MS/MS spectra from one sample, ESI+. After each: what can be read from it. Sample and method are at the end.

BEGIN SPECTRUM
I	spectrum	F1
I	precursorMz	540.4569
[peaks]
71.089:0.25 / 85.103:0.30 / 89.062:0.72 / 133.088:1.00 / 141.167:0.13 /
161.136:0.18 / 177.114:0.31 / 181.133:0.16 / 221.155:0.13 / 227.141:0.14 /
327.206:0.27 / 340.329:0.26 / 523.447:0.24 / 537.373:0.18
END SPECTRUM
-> Tentative composition C32H62NO5+. This scan alone may not settle the call. It comes off at 471 s.

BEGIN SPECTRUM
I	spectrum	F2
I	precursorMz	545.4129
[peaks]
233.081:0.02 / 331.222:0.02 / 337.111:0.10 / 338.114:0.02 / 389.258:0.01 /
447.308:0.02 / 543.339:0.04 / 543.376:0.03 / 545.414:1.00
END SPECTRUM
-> Tentative composition C32H58NaO5+. Another ion of the same compound would help confirm this. It comes off at 476 s.

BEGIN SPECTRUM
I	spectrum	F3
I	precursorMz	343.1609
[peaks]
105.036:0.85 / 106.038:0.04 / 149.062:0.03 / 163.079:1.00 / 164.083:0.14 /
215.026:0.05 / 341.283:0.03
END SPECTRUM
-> Tentative formulas, best first: C18H23N4OS+, score 0.09. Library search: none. It comes off at 477 s.

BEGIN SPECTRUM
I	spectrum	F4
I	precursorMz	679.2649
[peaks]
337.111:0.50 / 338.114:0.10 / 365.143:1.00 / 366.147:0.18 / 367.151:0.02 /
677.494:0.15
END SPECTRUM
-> Tentative formulas, best first: C33H43O15+, score 0.09. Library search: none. It comes off at 479 s.

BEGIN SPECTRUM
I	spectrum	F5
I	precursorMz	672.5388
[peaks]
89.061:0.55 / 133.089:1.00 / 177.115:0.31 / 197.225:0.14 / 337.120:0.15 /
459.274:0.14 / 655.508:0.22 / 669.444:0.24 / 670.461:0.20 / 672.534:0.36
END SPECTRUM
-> Mass differences fit NH3 to 655.508. Tentative composition C38H74NO8+. This scan alone may not settle the call. Estimated probability 0.72. It comes off at 483 s.

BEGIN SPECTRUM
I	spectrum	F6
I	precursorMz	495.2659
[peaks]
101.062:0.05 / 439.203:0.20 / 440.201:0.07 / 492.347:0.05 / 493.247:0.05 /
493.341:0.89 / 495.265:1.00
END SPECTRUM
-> Mass differences fit C4H8 to 439.203. Tentative composition C30H40O4P+. This scan alone may not settle the call. It comes off at 484 s.

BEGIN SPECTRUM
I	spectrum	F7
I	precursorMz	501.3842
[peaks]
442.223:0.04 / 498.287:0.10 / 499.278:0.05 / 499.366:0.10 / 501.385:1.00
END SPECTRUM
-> Tentative composition C32H51O4+. What was isolated is the M+2 isotope of that ion. It comes off at 491 s.

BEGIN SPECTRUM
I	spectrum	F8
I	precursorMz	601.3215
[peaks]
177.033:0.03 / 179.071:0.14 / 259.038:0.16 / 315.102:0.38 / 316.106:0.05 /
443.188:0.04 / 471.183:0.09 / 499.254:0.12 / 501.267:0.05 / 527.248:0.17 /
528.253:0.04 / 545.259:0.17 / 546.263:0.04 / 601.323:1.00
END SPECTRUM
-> Mass differences fit C4H8 to 545.259. Tentative formulas, best first: C30H49O12+, score 0.32. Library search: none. It comes off at 494 s.

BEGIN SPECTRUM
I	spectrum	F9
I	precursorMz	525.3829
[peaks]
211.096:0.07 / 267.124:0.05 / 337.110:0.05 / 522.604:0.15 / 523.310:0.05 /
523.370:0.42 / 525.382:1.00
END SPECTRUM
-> Tentative composition C28H54NaO7+. This scan alone may not settle the call. It comes off at 516 s.

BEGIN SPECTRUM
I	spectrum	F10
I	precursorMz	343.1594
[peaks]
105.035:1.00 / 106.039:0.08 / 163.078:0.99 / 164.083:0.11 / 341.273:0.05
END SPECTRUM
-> Tentative formulas, best first: C18H23N4OS+, score 0.25. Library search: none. It comes off at 519 s.

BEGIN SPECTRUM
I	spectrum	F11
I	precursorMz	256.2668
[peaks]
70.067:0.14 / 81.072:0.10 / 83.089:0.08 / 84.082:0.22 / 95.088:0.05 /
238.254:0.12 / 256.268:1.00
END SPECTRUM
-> Mass differences fit H2O to 238.254. Small ions: 84.082 C5H10N+, 70.067 C4H8N+. Often a marker: 84.082 (lysine or pipecolate immonium), 70.067 (proline immonium); isomers are possible. Tentative formulas, best first: C16H34NO+, score 0.63. If right, neutral C16H33NO, [M+H]+. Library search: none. It comes off at 521 s.

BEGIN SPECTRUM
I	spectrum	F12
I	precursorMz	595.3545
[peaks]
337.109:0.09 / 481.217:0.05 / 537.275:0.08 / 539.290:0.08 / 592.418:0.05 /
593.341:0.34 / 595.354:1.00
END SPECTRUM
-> Mass differences fit C4H8 to 539.290. Tentative formulas, best first: C36H52O5P+, score 0.09. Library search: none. It comes off at 531 s.

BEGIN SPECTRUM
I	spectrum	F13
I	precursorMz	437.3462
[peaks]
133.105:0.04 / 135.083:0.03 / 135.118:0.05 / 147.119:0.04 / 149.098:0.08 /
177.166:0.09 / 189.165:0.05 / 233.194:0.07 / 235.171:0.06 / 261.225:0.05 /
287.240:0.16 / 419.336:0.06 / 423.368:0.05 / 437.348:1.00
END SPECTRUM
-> Mass differences fit H2O to 419.336. Small ions: 135.118 C10H15+. No formula scored well. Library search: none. It comes off at 537 s.

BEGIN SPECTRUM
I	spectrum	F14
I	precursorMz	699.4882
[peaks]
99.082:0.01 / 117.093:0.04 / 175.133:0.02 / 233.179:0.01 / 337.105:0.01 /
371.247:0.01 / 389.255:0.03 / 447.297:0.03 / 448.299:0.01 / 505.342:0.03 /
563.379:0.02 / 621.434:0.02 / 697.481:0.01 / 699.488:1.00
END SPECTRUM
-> Mass differences fit C6H6 to 621.434. Tentative composition C39H72O8P+. Another ion of the same compound would help confirm this. It comes off at 541 s.

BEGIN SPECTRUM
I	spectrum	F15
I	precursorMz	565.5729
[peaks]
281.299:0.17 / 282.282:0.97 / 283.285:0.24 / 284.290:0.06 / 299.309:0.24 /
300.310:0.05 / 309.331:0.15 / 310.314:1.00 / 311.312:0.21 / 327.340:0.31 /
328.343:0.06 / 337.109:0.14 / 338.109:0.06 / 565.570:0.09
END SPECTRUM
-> Tentative composition C36H73N2O2+. This scan alone may not settle the call. Some main peaks are unassigned, so the spectrum may be mixed. It comes off at 552 s.

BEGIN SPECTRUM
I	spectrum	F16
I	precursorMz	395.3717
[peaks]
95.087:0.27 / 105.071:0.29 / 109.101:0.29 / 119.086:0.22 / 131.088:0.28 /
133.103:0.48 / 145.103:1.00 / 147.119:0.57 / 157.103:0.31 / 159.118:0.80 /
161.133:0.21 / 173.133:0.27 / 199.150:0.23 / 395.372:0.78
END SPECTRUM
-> No formula scored well. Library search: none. It comes off at 556 s.

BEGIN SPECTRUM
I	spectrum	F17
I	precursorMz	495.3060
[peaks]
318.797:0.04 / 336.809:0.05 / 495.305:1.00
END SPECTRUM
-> Composition C29H45NaO3P+; not identified further. Another ion of the same compound would help confirm this. It comes off at 560 s.

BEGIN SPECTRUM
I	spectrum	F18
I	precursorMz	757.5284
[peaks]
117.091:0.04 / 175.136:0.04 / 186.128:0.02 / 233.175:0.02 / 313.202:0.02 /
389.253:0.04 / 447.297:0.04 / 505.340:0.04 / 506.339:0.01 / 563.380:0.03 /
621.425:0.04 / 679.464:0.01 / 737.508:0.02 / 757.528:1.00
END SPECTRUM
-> Tentative composition C42H75N2NaO6P+. Another ion of the same compound would help confirm this. Estimated probability 0.87. It comes off at 565 s.

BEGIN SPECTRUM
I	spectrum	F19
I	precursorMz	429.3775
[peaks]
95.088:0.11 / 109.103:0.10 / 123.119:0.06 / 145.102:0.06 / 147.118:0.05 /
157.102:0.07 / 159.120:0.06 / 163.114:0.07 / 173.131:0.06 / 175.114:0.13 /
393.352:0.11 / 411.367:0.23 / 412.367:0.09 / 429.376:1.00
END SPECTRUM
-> Mass differences fit H2O to 411.367, 2 H2O to 393.352. Tentative composition C29H49O2+. It comes off at 566 s.

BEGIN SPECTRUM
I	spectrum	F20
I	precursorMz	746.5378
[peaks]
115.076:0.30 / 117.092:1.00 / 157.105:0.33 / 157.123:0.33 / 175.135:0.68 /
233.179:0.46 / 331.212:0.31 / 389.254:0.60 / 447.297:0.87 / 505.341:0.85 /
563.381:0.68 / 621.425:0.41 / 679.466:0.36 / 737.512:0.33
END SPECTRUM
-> Tentative formulas, best first: C40H76NO11+, score 0.08. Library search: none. It comes off at 566 s.

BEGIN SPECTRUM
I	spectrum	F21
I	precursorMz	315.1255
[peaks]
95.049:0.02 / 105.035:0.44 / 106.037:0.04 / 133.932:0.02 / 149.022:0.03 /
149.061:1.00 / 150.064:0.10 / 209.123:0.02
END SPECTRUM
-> Likely Diethylene glycol dibenzoate, O=C(OCCOCCOC(=O)c1ccccc1)c1ccccc1 or a close isomer (C18H18O5, [M+H]+). Estimated probability 0.89. It comes off at 571 s.
Chance of each structure for C18H18O5 [M+H]+: Diethylene glycol dibenzoate, O=C(OCCOCCOC(=O)c1ccccc1)c1ccccc1 0.45; not listed 0.55

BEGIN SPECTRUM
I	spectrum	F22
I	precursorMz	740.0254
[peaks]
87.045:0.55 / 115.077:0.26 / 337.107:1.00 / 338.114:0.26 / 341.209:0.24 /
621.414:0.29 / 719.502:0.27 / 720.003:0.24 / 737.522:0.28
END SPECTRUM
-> Small ions: 115.077 C6H11O2+, 87.045 C4H7O2+. No formula scored well. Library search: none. It comes off at 575 s.

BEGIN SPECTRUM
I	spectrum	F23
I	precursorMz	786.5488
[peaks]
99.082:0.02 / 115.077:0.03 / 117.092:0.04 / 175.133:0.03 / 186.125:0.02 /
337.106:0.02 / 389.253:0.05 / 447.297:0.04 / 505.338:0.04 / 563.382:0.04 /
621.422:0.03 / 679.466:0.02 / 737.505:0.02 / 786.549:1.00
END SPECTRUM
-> Tentative composition C44H78NNaO7P+. Another ion of the same compound would help confirm this. Estimated probability 0.58. It comes off at 582 s.

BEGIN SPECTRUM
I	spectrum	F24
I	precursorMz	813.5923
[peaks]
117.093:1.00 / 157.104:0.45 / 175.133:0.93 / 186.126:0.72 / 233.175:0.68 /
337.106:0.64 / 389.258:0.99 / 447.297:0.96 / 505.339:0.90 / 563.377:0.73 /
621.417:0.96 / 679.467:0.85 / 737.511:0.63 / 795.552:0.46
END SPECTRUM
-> Small ions: 117.093 C6H13O2+. No formula scored well. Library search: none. It comes off at 589 s.

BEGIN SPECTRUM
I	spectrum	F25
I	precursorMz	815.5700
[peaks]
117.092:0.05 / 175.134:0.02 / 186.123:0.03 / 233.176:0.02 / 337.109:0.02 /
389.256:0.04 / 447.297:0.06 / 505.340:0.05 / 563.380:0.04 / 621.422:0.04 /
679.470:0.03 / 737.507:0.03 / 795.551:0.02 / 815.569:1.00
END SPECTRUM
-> No formula scored well. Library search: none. It comes off at 593 s.

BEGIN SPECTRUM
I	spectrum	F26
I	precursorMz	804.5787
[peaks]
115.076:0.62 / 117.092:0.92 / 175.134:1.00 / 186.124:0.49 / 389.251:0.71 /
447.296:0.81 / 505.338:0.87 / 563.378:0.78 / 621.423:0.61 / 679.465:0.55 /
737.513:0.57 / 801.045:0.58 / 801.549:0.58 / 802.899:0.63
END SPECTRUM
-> No formula scored well. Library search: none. It comes off at 594 s.

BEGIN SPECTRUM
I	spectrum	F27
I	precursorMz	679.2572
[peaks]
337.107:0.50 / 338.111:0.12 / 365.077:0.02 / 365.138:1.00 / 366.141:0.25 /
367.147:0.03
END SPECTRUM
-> Tentative formulas, best first: C33H43O15+, score 0.33; C31H44NaO15+, score 0.09. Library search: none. It comes off at 595 s.

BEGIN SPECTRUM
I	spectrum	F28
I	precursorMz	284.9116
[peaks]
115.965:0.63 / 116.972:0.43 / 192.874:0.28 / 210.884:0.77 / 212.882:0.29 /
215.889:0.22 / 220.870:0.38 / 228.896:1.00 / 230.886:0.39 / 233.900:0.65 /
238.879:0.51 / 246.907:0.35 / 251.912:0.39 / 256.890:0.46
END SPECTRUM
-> Likely inorganic or metal-containing ion. Estimated probability 0.80. It comes off at 608 s.

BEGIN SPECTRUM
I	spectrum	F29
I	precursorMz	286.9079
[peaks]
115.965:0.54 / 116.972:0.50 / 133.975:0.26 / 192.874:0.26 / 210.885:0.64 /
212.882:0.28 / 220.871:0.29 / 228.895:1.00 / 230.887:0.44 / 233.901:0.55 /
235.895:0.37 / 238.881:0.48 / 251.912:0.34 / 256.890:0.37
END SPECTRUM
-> Likely inorganic or metal-containing ion. Estimated probability 0.80. It comes off at 612 s.

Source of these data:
Source: Homo sapiens
Mass spectrometer: maXis
Preparation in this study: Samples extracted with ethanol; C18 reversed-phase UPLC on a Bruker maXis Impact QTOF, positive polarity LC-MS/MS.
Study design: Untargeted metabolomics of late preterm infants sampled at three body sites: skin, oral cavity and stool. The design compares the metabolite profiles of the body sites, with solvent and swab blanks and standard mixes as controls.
Method: C18 RP-UPLC maXis Impact positive mode
Material: oral cavity swab
Clinical group: healthy late preterm infant
